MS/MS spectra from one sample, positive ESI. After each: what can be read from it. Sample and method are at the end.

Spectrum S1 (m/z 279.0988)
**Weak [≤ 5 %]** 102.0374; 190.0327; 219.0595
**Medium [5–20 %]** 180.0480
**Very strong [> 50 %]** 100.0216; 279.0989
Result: The ion is C16H16NaO3+. Another ion of the same compound would help confirm this. Some main peaks are unassigned, so the spectrum may be mixed. Observed at 4.1 min.

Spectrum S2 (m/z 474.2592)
**Medium [5–20 %]** 81.0702 [C6H9+]; 95.0857 [C7H11+]; 109.1014 [C8H13+]; 167.1206; 333.2401 [C19H34NaO3+]
**Strong [20–50 %]** 474.2560 [precursor]
**Very strong [> 50 %]** 120.9663; 164.0085 [C2H8NNaO4P+]; 311.2578 [C19H35O3+]; 431.2169 [C19H37NaO7P+ (C2H5N lost)]
Result: The ion is C21H42NNaO7P+. Confidence 1.00. Observed at 4.9 min.

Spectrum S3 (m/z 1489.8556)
**Medium [5–20 %]** 124.1122 [C8H14N+]; 198.1241 [C9H16N3O2+]
**Strong [20–50 %]** 84.0446 [C4H6NO+]; 86.0965 [C5H12N+]; 102.0551 [C4H8NO2+]; 136.0756 [C8H10NO+]; 247.1072 [C13H15N2O3+]; 249.1596 [C14H21N2O2+]
**Very strong [> 50 %]** 115.0867 [C5H11N2O+]; 226.1188 [C10H16N3O3+]
Result: [M+H]+ of C75H116N12O19; a weak lead is SNA-60-367-23, CCC(C)C1NC(=O)C(Cc2ccc(O)cc2)NC(=O)C(CCC(N)=O)NC(=O)C2CCCN2C(=O)C(C(C)C)NC(=O)C(CCC(=O)O)NC(=O)C(C(C)O)NC(=O)C(NC(=O)C(CCCN)NC(=O)C(CCC(=O)O)NC(=O)CCCCCCCCCCCCCC(C)C)Cc2ccc(cc2)OC1=O or something close to it. Confidence 0.52. Observed at 5.2 min.
Chance of each structure for C75H116N12O19 [M+H]+: SNA-60-367-23, CCC(C)C1NC(=O)C(Cc2ccc(O)cc2)NC(=O)C(CCC(N)=O)NC(=O)C2CCCN2C(=O)C(C(C)C)NC(=O)C(CCC(=O)O)NC(=O)C(C(C)O)NC(=O)C(NC(=O)C(CCCN)NC(=O)C(CCC(=O)O)NC(=O)CCCCCCCCCCCCCC(C)C)Cc2ccc(cc2)OC1=O: 0.16 | SNA-60-367-21, CCC(C)CCCCCCCCCCCCC(=O)NC(CCC(=O)O)C(=O)NC(CCCN)C(=O)NC1Cc2ccc(cc2)OC(=O)C(C(C)CC)NC(=O)C(Cc2ccc(O)cc2)NC(=O)C(CCC(N)=O)NC(=O)C2CCCN2C(=O)C(C(C)C)NC(=O)C(CCC(=O)O)NC(=O)C(C(C)O)NC1=O: 0.07 | none of these: 0.77

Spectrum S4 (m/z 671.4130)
**Medium [5–20 %]** 98.0601 [C5H8NO+]; 126.0549 [C6H8NO2+]; 245.1284 [C14H17N2O2+]; 263.1387 [C14H19N2O3+]; 279.1700 [C15H23N2O3+]; 360.1919 [C19H26N3O4+]; 376.2230 [C20H30N3O4+]
**Strong [20–50 %]** 120.0808 [C8H10N+]; 217.1336 [C13H17N2O+]
**Very strong [> 50 %]** 473.2758 [C25H37N4O5+]
Result: [M+H]+ of C35H54N6O7; a weak lead is CC(C)CC(NC(=O)C(Cc1ccccc1)NC(=O)C1CCCN1C(=O)C1CCCN1C(=O)C(NC(=O)C(N)C(C)C)C(C)C)C(=O)O or something close to it. Confidence 0.56. Observed at 3.1 min.
Chance of each structure for C35H54N6O7 [M+H]+: CC(C)CC(NC(=O)C(Cc1ccccc1)NC(=O)C1CCCN1C(=O)C1CCCN1C(=O)C(NC(=O)C(N)C(C)C)C(C)C)C(=O)O: 0.56 | CCC(C)C(NC(=O)C(Cc1ccccc1)NC(=O)C1CCCN1C(=O)C1CCCN1C(=O)C(NC(=O)C(N)C(C)C)C(C)C)C(=O)O (in silico): 0.05 | none of these: 0.39

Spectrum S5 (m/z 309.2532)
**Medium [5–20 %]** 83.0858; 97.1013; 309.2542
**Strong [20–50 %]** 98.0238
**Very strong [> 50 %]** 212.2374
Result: Tentative formulas, best first: C18H33N2O2+, score 0.88. Assuming C18H33N2O2+: peaks explained: 212.2374 C14H30N+, 98.0238 C4H4NO2+, 97.1013 C7H13+, 83.0858 C6H11+. Observed at 5.4 min.

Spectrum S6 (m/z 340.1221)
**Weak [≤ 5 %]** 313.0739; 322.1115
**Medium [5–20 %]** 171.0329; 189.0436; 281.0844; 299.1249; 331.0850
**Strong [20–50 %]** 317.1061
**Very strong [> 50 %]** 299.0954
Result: Tentative formulas, best first: C16H22NO5S+, score 0.54. The first would be C16H21NO5S as [M+H]+. Assuming C16H22NO5S+: main product ions: 299.0954 C14H19O5S+, 281.0844 C14H17O4S+, 171.0329 C4H11O5S+. Observed at 4.0 min.

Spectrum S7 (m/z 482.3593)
**Medium [5–20 %]** 86.0965 [C5H12N+]; 140.1438 [C9H18N+]; 158.1178 [C8H16NO2+]; 181.1585 [C12H21O+]; 257.1854 [C13H25N2O3+]; 266.2482 [C17H32NO+]; 312.2522 [C18H34NO3+]; 454.3628 [C25H48N3O4+ (CO lost)]
**Strong [20–50 %]** 102.0550 [C4H8NO2+]
**Very strong [> 50 %]** 115.0866 [C5H11N2O+]
Result: C26H48N3O5+; most likely C26H47N3O5 as [M+H]+. No structure assigned. This scan alone may not settle the call. Confidence 0.83. Observed at 5.3 min.

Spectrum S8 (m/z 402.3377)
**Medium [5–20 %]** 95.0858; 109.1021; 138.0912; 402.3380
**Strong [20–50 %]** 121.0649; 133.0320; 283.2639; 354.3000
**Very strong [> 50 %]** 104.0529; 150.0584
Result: Tentative composition C26H44NO2+. Some main peaks are unassigned, so the spectrum may be mixed. Observed at 5.7 min.

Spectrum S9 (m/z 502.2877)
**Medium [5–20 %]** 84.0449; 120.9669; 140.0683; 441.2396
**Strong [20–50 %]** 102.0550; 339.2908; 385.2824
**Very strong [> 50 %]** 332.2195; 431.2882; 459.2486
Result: By mass alone: 102.0550 C4H8NO2+, 84.0449 C4H6NO+. Observed at 5.2 min.

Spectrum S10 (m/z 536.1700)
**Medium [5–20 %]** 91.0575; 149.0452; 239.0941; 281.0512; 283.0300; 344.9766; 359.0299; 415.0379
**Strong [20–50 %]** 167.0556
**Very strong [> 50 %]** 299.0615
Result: Reads as siloxane background ion. Confidence 0.95. Observed at 6.7 min.

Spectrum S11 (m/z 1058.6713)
**Medium [5–20 %]** 320.2311 [C16H31N3NaO2+]; 365.2531; 463.2516; 481.2637; 594.3472; 671.4730; 707.4327; 814.4958
**Strong [20–50 %]** 391.2685
**Very strong [> 50 %]** 1058.6730 [precursor]
Result: C53H93N7NaO13+; most likely C53H93N7O13 as [M+Na]+. No structure assigned. Confidence 0.99. Observed at 5.8 min.
Chance of each structure for C53H93N7O13 [M+Na]+: Surfactin C, CC(C)CCCCCCCCCC1CC(O)=NC(CCC(=O)O)C(O)=NC(CC(C)C)C(O)=NC(CC(C)C)C(O)=NC(C(C)C)C(O)=NC(CC(=O)O)C(O)=NC(CC(C)C)C(O)=NC(CC(C)C)C(=O)O1: 0.30 | CC(C)CCCCCCCCCCC1OC(=O)C(CC(C)C)NC(=O)C(CC(C)C)NC(=O)C(CC(=O)O)NC(=O)C(C(C)C)NC(=O)C(CC(C)C)NC(=O)C(CC(C)C)NC(=O)C(CCC(=O)O)NC1=O: 0.10 | CCCCCCCCCCCCC1CC(=O)NC(CCC(=O)O)C(=O)NC(CC(C)C)C(=O)NC(CC(C)C)C(=O)NC(C(C)C)C(=O)NC(CC(=O)O)C(=O)NC(CC(C)C)C(=O)NC(CC(C)C)C(=O)O1: 0.10 | CCC(C)CCCCCCCCC1CC(O)=NC(CCC(=O)O)C(O)=NC(CC(C)C)C(O)=NC(CC(C)C)C(O)=NC(C(C)C)C(O)=NC(CC(=O)O)C(O)=NC(CC(C)C)C(O)=NC(CC(C)C)C(=O)O1: 0.06 | CCC(C)CCCCCCCCC1CC(=O)NC(CCC(=O)O)C(=O)NC(CC(C)C)C(=O)NC(CC(C)C)C(=O)NC(C(C)C)C(=O)NC(CC(=O)O)C(=O)NC(CC(C)C)C(=O)NC(C(C)CC)C(=O)O1: 0.06 | none of these: 0.38

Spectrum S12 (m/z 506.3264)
**Medium [5–20 %]** 141.0700 [C11H9+]; 143.0855 [C11H11+]; 155.0858 [C12H11+]; 179.0855 [C14H11+]; 183.1170 [C14H15+]; 195.1169 [C15H15+]; 207.1169 [C16H15+]; 225.1279 [C16H17O+]; 243.1384 [C16H19O2+]
**Very strong [> 50 %]** 181.1012 [C14H13+]
Result: Tentative composition C32H44NO4+. Confidence 0.78. Observed at 5.4 min.

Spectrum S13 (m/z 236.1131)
**Weak [≤ 5 %]** 105.0703; 106.0736; 117.0549
**Medium [5–20 %]** 172.1206
**Strong [20–50 %]** 182.1046
**Very strong [> 50 %]** 159.0654 [C7H11O4+ (C2H7NO2 lost)]
Result: [M+NH4]+ of C9H14O6; probably triacetin, CC(=O)OCC(COC(C)=O)OC(C)=O or a near isomer. Confidence 0.76. Observed at 3.6 min.
Chance of each structure for C9H14O6 [M+NH4]+: triacetin, CC(=O)OCC(COC(C)=O)OC(C)=O: 0.38 | 1,1-diacetyloxypropan-2-yl acetate, CC(=O)OC(C)C(OC(C)=O)OC(C)=O: 0.10 | none of these: 0.52

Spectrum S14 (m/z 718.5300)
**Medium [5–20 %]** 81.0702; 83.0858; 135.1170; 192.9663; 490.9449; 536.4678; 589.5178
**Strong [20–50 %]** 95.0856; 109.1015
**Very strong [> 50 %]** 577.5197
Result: Tentative composition C39H75NO8P+. The selected precursor is its M+2 isotope peak. Confidence 0.77. Observed at 5.8 min.

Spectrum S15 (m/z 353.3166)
**Weak [≤ 5 %]** 81.0702; 156.1474; 277.7142; 353.3140 [precursor]
**Medium [5–20 %]** 90.9767; 99.0917 [C5H11N2+]; 158.9642
**Strong [20–50 %]** 80.9482; 336.3269
**Very strong [> 50 %]** 100.0757 [C5H10NO+]
Result: Tentative composition C21H41N2O2+. Confidence 0.51. Observed at 5.3 min.
Chance of each structure for C21H40N2O2 [M+H]+: CCCCCCCCCCCCCC(O)N1CCCN=C(C)CC1=O: 0.14 | CCCCCCCCON1C(C)(C)C2C(N3CCOCC3)C2C1(C)C: 0.04 | none of these: 0.82

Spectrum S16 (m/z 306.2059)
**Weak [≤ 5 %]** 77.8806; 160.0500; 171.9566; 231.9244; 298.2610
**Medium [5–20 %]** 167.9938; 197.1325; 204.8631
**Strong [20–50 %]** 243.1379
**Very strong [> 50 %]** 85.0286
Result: Tentative formulas, best first: C18H28NO3+, score 0.63. The first would be C18H27NO3 as [M+H]+. Assuming C18H28NO3+: assigned ions: 243.1379 C16H19O2+, 197.1325 C15H17+, 85.0286 C4H5O2+. Observed at 4.3 min.

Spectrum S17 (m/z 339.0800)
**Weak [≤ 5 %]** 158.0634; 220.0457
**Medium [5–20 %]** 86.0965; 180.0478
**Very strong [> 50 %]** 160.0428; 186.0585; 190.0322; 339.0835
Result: Tentative formulas, best first: C18H15N2O3S+, score 0.87. The first would be C18H14N2O3S as [M+H]+. Assuming C18H15N2O3S+: peaks explained: 190.0322 C10H8NOS+, 180.0478 C9H10NOS+. Observed at 5.1 min.

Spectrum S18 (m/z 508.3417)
**Medium [5–20 %]** 169.1017 [C13H13+]; 197.1328 [C15H17+]; 227.1431 [C16H19O+]
**Strong [20–50 %]** 141.0701 [C11H9+]; 143.0855 [C11H11+]; 181.1018 [C14H13+]; 183.1168 [C14H15+]; 207.1172 [C16H15+]
**Very strong [> 50 %]** 225.1276 [C16H17O+]; 243.1379 [C16H19O2+]
Result: C32H46NO4+; most likely C32H42O4 as [M+NH4]+. No structure assigned. Confidence 0.83. Observed at 5.5 min.

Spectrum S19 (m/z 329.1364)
**Weak [≤ 5 %]** 120.0808; 167.1839; 259.1443
**Very strong [> 50 %]** 255.0627 [C13H12NaO4+ (C4H10O lost)]; 329.1360 [precursor]
Result: Tentative composition C17H22NaO5+. Confidence 0.65. Observed at 3.2 min.

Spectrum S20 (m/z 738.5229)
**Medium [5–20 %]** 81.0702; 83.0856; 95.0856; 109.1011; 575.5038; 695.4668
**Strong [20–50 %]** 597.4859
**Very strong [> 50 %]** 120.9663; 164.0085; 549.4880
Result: By mass alone: 109.1011 C8H13+, 95.0856 C7H11+, 83.0856 C6H11+, 81.0702 C6H9+. Observed at 7.7 min.

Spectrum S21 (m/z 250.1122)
**Weak [≤ 5 %]** 134.0459; 165.0227; 166.0947; 222.1571
**Medium [5–20 %]** 194.0495 [C7H8N5S+ (C4H8 lost)]
**Very strong [> 50 %]** 182.0495 [C6H8N5S+ (C5H8 lost)]; 250.1121 [precursor]
Result: [M+H]+ of C11H15N5S; best candidate, uncertain: N-(3-methylbut-2-enyl)-2-methylsulfanyl-7H-purin-6-amine, CSc1nc(NCC=C(C)C)c2[nH]cnc2n1. Confidence 0.60. Observed at 3.6 min.
Chance of each structure for C11H15N5S [M+H]+: N-(3-methylbut-2-enyl)-2-methylsulfanyl-7H-purin-6-amine, CSc1nc(NCC=C(C)C)c2[nH]cnc2n1: 0.60 | none of these: 0.40

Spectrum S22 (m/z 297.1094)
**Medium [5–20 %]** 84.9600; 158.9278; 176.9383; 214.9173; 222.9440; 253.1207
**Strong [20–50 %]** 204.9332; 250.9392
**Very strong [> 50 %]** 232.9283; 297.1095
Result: Reads as inorganic or metal-containing ion. Confidence 0.80. Observed at 3.4 min.

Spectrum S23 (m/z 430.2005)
**Weak [≤ 5 %]** 137.9986; 140.0567; 186.8665
**Medium [5–20 %]** 112.0756 [C6H10NO+]; 116.0710 [C5H10NO2+]; 139.0871 [C7H11N2O+]; 202.0526; 299.1064 [C13H19N2O4S+]
**Strong [20–50 %]** 174.0588 [C7H12NO2S+]
**Very strong [> 50 %]** 229.1545 [C11H21N2O3+]
Result: C19H32N3O6S+; most likely C19H31N3O6S as [M+H]+. No structure assigned. Likely class: Carboxylic acids and derivatives. Confidence 0.90. Observed at 3.3 min.

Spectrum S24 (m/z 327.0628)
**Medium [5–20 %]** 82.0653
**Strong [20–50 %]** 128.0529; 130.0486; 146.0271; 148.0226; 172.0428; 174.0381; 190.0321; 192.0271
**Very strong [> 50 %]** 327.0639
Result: By mass alone: 82.0653 C5H8N+. Observed at 3.8 min.

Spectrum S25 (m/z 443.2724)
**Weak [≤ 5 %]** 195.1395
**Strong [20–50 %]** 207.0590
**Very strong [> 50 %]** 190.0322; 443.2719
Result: Tentative formulas, best first: C26H39N2O2S+, score 0.17. Observed at 5.8 min.

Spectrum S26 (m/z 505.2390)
**Medium [5–20 %]** 109.0287 [C6H5O2+]; 245.0654 [C10H13O7+]
**Strong [20–50 %]** 86.0964 [C5H12N+]; 97.0287 [C5H5O2+]; 101.0235 [C4H5O3+]; 145.0496 [C6H9O4+]; 157.0972 [C7H13N2O2+]
**Very strong [> 50 %]** 85.0285 [C4H5O2+]; 127.0391 [C6H7O3+]; 243.1703 [C12H23N2O3+]
Result: [M+H]+ of C22H36N2O11; a weak lead is CC(C)CC1NC(=O)C(CC(C)C)N(OC2OC(COC(=O)CCC(=O)O)C(O)C(O)C2O)C1=O or something close to it. Confidence 0.50. Observed at 3.2 min.
Chance of each structure for C22H36N2O11 [M+H]+: CC(C)CC1NC(=O)C(CC(C)C)N(OC2OC(COC(=O)CCC(=O)O)C(O)C(O)C2O)C1=O: 0.21 | none of these: 0.79

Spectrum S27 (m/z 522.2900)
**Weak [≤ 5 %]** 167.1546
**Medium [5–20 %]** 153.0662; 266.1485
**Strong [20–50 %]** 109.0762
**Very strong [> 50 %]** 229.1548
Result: By mass alone: 153.0662 C7H9N2O2+, 109.0762 C6H9N2+. Observed at 3.3 min.

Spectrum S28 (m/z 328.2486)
**Weak [≤ 5 %]** 130.0490; 172.0433
**Medium [5–20 %]** 88.0398 [C3H6NO2+]; 100.0220; 128.0531; 142.0687; 169.0801; 301.1580; 328.2504 [precursor]
**Very strong [> 50 %]** 106.0500 [C3H8NO3+]
Result: C18H34NO4+; most likely C18H33NO4 as [M+H]+. No structure assigned. Confidence 0.86. Observed at 4.1 min.

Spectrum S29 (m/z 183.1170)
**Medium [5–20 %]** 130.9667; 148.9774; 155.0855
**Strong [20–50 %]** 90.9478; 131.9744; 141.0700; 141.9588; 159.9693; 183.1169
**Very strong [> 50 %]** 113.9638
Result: Tentative composition C14H15+. May be an in-source fragment. Some main peaks are unassigned, so the spectrum may be mixed. Observed at 4.2 min.

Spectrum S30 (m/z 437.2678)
**Weak [≤ 5 %]** 385.6613; 399.3546
**Strong [20–50 %]** 437.2682 [precursor]
**Very strong [> 50 %]** 205.0862 [C12H13O3+]; 233.1904 [C16H25O+]
Result: Tentative composition C28H37O4+. This scan alone may not settle the call. Confidence 0.86. Observed at 5.3 min.

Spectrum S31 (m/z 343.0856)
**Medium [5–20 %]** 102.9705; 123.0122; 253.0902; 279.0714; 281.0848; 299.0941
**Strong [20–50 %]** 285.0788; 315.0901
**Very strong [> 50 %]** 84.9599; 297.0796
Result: Likely calcium adduct ion: CaC17H19O5+. Confidence 0.76. Observed at 4.0 min.

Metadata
Listed for the study as a whole: Pseudomonas, Bacillus
Instrument: Q Exactive
Study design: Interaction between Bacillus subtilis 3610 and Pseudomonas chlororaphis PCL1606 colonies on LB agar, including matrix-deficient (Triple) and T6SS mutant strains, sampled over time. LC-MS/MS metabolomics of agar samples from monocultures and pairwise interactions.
Sample metadata: time: 96 h; medium: LB agar
Dataset: Pseud Bac timecourse 2
